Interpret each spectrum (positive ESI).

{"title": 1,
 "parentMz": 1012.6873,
 "peakList": [[111.017, 8], [164.085, 22], [224.148, 34], [225.151, 17, "C16H19N+•"], [262.129, 10, "C11H20NO6+"], [344.141, 11, "C19H23NO3P+"], [419.273, 54, "C32H35+"], [420.277, 13], [503.308, 15], [586.410, 84], [616.394, 40], [617.400, 19], [695.465, 20, "C39H68O8P+"], [696.468, 9], [697.481, 26, "C39H70O8P+"], [698.486, 12], [699.498, 17], [732.305, 9], [733.302, 8], [1008.692, 8], [1009.699, 15], [1012.686, 1000, "C55H99NO13P+ (precursor)"]]}
Call: Tentative composition C55H99NO13P+. Estimated probability 0.51. RT 6.6 min.

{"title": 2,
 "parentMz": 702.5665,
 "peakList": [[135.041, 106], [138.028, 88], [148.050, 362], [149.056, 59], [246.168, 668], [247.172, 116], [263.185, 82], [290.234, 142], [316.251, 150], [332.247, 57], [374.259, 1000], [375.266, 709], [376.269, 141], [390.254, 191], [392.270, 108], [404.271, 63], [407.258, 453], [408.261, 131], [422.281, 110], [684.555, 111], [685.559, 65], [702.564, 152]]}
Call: Mass differences fit H2O to 684.555. Small ions: 148.050 C7H6N3O+. No formula scored well. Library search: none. RT 8.0 min.

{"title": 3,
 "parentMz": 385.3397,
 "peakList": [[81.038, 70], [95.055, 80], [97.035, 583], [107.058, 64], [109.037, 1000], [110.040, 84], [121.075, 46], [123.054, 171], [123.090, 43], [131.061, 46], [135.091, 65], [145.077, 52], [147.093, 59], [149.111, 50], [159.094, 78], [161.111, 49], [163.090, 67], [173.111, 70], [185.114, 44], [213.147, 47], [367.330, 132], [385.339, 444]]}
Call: Mass differences fit H2O to 367.330. Small ions: 135.091 C8H11N2+. No formula scored well. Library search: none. RT 7.0 min.

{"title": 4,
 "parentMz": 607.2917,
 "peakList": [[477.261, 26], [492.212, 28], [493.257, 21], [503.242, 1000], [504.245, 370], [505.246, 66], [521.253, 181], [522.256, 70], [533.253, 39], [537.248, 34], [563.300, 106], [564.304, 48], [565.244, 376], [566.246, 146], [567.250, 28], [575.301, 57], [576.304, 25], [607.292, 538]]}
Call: Mass differences fit C3H6 to 565.244, CO2 to 563.300. No formula scored well. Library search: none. RT 6.4 min.

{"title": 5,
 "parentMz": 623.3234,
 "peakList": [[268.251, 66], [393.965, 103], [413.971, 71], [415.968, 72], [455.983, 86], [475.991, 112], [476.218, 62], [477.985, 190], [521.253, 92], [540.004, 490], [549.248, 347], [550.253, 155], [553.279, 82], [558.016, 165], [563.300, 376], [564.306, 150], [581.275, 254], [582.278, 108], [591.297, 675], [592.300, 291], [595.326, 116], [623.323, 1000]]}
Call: C37H43N4O5+; most likely C37H42N4O5 as [M+H]+. No structure assigned. RT 6.4 min.

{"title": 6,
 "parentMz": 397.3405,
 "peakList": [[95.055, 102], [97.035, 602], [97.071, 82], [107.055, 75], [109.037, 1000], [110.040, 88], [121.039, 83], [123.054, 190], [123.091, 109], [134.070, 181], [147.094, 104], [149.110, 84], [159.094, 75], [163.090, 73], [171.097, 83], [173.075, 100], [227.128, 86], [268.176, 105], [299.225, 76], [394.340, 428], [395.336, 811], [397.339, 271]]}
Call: No formula scored well. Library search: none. RT 6.8 min.

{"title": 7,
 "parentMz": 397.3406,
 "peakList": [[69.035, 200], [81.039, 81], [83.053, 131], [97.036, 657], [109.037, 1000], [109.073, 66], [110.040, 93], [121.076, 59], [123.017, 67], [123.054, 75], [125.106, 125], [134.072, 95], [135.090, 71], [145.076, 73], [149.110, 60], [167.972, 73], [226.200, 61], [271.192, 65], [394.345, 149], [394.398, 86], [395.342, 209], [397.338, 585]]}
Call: Small ions: 145.076 C9H9N2+, 121.076 C7H9N2+. No formula scored well. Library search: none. RT 7.1 min.

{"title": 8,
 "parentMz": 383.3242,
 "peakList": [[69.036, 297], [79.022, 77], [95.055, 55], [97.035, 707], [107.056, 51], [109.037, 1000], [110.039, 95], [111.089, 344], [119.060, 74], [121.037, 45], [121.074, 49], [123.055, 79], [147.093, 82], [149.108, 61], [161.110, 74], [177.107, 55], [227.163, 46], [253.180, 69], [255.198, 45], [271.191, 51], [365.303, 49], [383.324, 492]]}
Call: Small ions: 149.108 C9H13N2+, 119.060 C7H7N2+. No formula scored well. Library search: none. RT 6.7 min.

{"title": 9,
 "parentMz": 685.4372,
 "peakList": [[374.260, 161, "C27H34O+•"], [375.263, 32], [683.527, 15], [685.437, 1000, "C42H63NaO4P+ (precursor)"]]}
Call: Tentatively Tris(2,4-di-tert-butylphenyl)phosphate, CC(C)(C)c1ccc(OP(=O)(Oc2ccc(C(C)(C)C)cc2C(C)(C)C)Oc2ccc(C(C)(C)C)cc2C(C)(C)C)c(C(C)(C)C)c1 (C42H63O4P, [M+Na]+). Another ion of the same compound would help confirm this. Estimated probability 0.52. RT 7.9 min.

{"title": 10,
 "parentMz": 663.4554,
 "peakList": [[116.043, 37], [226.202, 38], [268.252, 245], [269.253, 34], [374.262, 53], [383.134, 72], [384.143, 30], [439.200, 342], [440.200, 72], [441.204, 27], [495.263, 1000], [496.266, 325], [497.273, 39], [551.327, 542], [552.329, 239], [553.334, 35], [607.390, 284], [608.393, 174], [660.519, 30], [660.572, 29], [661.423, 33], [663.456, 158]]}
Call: Ion formula C42H64O4P+; adduct and structure open. This scan alone may not settle the call. RT 8.0 min.

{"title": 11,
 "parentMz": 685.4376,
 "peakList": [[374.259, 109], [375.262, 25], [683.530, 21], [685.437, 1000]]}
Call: Tentatively Tris(2,4-di-tert-butylphenyl)phosphate, CC(C)(C)c1ccc(OP(=O)(Oc2ccc(C(C)(C)C)cc2C(C)(C)C)Oc2ccc(C(C)(C)C)cc2C(C)(C)C)c(C(C)(C)C)c1 (C42H63O4P, [M+Na]+). Another ion of the same compound would help confirm this. Estimated probability 0.50. RT 8.0 min.

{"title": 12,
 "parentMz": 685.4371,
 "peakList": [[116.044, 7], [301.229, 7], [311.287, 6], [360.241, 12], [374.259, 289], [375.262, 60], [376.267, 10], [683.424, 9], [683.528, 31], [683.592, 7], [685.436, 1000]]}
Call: Likely Tris(2,4-di-tert-butylphenyl)phosphate, CC(C)(C)c1ccc(OP(=O)(Oc2ccc(C(C)(C)C)cc2C(C)(C)C)Oc2ccc(C(C)(C)C)cc2C(C)(C)C)c(C(C)(C)C)c1 (C42H63O4P, [M+Na]+). Another ion of the same compound would help confirm this. Estimated probability 0.81. RT 7.9 min.

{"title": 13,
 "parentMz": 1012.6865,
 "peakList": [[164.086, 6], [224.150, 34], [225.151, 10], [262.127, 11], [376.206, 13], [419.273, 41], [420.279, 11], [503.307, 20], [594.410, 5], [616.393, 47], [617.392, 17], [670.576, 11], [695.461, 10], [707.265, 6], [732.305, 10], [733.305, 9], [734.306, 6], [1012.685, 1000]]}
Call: Tentative composition C55H99NO13P+. RT 6.6 min.

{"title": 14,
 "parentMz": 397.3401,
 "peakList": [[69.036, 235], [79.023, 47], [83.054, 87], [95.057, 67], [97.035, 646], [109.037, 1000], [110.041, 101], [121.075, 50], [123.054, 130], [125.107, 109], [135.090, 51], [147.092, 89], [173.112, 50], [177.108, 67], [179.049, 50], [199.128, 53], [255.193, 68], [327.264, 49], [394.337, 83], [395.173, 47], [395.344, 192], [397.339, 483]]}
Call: Small ions: 147.092 C9H11N2+, 125.107 C7H13N2+. No formula scored well. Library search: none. RT 7.0 min.

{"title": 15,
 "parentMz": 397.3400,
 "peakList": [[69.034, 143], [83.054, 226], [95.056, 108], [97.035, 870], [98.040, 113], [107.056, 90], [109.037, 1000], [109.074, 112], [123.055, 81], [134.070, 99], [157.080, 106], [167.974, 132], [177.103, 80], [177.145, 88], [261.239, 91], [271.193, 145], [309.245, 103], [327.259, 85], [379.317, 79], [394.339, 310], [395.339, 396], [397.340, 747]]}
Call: Small ions: 123.055 C6H7N2O+, 69.034 C4H5O+. No formula scored well. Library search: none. RT 7.1 min.

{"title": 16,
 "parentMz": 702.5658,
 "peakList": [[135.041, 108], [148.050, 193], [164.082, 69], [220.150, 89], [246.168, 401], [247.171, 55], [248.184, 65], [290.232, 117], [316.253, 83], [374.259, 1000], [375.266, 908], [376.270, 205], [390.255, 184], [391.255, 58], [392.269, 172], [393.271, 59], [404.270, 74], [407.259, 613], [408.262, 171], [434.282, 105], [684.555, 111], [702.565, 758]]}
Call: Mass differences fit H2O to 684.555. Small ions: 148.050 C7H6N3O+. No formula scored well. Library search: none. RT 7.7 min.

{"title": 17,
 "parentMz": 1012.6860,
 "peakList": [[164.084, 7], [224.149, 46, "C9H22NO5+"], [225.152, 13], [262.134, 11], [367.168, 8], [369.178, 6, "C18H27NO7+•"], [376.203, 9, "C21H31NO3P+"], [419.270, 38, "C25H40O3P+"], [420.273, 15], [503.309, 17], [582.378, 7, "C28H57NO9P+"], [616.390, 39], [617.390, 10], [618.399, 6], [670.574, 11], [671.579, 7], [695.467, 9], [732.306, 14], [1008.683, 6], [1009.643, 7], [1009.686, 9], [1012.686, 1000, "C55H99NO13P+ (precursor)"]]}
Call: Tentative composition C55H99NO13P+. Estimated probability 0.51. RT 6.7 min.

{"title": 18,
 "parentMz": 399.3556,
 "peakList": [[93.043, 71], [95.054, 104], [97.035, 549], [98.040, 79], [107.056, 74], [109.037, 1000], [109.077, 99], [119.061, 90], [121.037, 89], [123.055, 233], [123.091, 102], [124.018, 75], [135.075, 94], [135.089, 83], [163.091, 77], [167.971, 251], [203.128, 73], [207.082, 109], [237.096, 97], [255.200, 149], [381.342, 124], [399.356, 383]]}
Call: Small ions: 123.091 C7H11N2+, 123.055 C6H7N2O+, 109.077 C6H9N2+. No formula scored well. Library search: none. RT 7.4 min.

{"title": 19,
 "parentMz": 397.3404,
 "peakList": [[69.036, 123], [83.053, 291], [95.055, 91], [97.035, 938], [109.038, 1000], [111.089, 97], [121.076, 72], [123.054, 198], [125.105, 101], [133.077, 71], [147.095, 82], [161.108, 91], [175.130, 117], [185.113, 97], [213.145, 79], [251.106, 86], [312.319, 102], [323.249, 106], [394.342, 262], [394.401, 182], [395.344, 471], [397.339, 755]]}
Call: Small ions: 121.076 C7H9N2+. No formula scored well. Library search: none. RT 7.1 min.

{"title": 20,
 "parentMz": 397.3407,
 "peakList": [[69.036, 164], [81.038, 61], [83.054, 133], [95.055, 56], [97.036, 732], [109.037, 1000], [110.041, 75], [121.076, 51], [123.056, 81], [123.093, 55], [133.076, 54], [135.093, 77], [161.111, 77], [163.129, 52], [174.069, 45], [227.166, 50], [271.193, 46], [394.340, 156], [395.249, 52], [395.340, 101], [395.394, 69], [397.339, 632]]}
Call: Small ions: 133.076 C8H9N2+, 123.056 C6H7N2O+, 121.076 C7H9N2+. No formula scored well. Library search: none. RT 7.0 min.

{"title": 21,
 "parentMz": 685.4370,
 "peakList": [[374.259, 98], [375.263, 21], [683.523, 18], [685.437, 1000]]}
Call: Tentatively Tris(2,4-di-tert-butylphenyl)phosphate, CC(C)(C)c1ccc(OP(=O)(Oc2ccc(C(C)(C)C)cc2C(C)(C)C)Oc2ccc(C(C)(C)C)cc2C(C)(C)C)c(C(C)(C)C)c1 (C42H63O4P, [M+Na]+). Another ion of the same compound would help confirm this. Estimated probability 0.51. RT 8.0 min.

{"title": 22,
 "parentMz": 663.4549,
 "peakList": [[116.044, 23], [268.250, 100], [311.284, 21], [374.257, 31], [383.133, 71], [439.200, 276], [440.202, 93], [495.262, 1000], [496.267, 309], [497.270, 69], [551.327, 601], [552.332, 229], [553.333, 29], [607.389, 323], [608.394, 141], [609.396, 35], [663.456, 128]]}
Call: Ion formula C42H64O4P+; adduct and structure open. This scan alone may not settle the call. RT 8.0 min.

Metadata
Source: Moorena bouillonii
Mass spectrometer: impact HD
Shrimp association: shrimp
Extract: dichloromethane-methanol (2:1)
Material: cyanobacterial biomass
Setting: Lakshadweep Islands
Latitude and longitude as deposited: 10.57 N, 72.63 E
Data set: Moorena bouillonii extracts
MassIVE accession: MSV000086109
